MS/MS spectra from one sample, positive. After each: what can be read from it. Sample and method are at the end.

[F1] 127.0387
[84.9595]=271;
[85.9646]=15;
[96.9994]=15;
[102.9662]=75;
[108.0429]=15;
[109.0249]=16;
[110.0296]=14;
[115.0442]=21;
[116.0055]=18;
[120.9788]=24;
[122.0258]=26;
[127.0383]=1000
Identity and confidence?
Ion formula probably C6H7O3+. This scan alone may not settle the call. tR 37 s.

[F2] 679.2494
[83.0236]=51 (C3H3N2O+);
[281.0013]=46;
[298.8161]=58;
[337.0731]=115;
[337.1064]=549;
[339.1245]=102;
[340.0828]=64;
[363.2415]=58;
[365.0069]=46;
[365.1360]=1000;
[365.2690]=58;
[366.1390]=254;
[368.6575]=55;
[373.0703]=53;
[389.9234]=66;
[410.8880]=55;
[418.8391]=53;
[466.0303]=49;
[486.8929]=64;
[512.9133]=66;
[547.8315]=49;
[576.0807]=71
Which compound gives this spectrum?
Ion formula probably C35H35N8O5S+. This scan alone may not settle the call. tR 97 s.
Structure candidates for C35H34N8O5S [M+H]+, most likely first: 0.15 [C-]#[N+]C(=Cc1cc2c(s1)-c1ccc(N(C)CCOC(=O)NCc3ccc(COc4nc(N)nc5nc[nH]c45)cc3)cc1C2(C)C)C(=O)OC | 0.09 COC(=O)C(C#N)=Cc1cc2c(s1)-c1ccc(N(C)CCOC(=O)NCc3ccc(COc4nc(N)nc5nc[nH]c45)cc3)cc1C2(C)C | 0.76 none of these

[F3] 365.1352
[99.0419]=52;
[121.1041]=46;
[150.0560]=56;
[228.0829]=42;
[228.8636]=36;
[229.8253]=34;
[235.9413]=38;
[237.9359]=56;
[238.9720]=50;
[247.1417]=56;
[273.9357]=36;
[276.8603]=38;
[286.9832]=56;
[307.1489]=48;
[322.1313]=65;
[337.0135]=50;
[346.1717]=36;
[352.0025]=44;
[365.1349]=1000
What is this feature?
Ion formula probably C20H22NaO5+. This ion alone may not settle the call. tR 34 s.

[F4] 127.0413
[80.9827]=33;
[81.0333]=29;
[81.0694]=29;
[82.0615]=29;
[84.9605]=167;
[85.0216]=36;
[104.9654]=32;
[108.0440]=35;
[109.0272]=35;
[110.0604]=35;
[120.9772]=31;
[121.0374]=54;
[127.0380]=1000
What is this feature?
Reads as inorganic or metal-containing ion. This scan alone may not settle the call. tR 84 s.

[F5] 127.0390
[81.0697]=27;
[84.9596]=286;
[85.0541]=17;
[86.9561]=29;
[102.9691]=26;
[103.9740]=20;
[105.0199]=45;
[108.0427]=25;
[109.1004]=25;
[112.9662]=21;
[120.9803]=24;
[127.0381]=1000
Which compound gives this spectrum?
Ion formula probably C6H7O3+. This scan alone may not settle the call. tR 77 s.

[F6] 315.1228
[105.0336]=106 (C7H5O+ benzoyl);
[149.0590]=1000 (C9H9O2+ (*CCOC(=O)c1ccccc1));
[150.0635]=131
What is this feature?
Likely Diethylene glycol dibenzoate, O=C(OCCOCCOC(=O)c1ccccc1)c1ccccc1 (C18H18O5, [M+H]+). tR 71 s.
Structure candidates for C18H18O5 [M+H]+, most likely first: 0.84 Diethylene glycol dibenzoate, O=C(OCCOCCOC(=O)c1ccccc1)c1ccccc1 | 0.16 none of these

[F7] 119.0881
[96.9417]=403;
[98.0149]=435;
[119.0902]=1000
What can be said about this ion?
Ion formula probably C6H15S+. This scan alone may not settle the call. tR 71 s.

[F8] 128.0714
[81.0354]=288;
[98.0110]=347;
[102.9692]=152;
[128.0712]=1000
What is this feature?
Ion formula probably C6H10NO2+. This scan alone may not settle the call. tR 55 s.

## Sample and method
Mass spectrometer: impact
Study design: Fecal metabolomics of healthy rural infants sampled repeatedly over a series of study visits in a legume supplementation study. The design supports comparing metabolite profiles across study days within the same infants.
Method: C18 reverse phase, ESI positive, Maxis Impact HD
Run type: blank
Dataset: Malawi Legume Study
Accession: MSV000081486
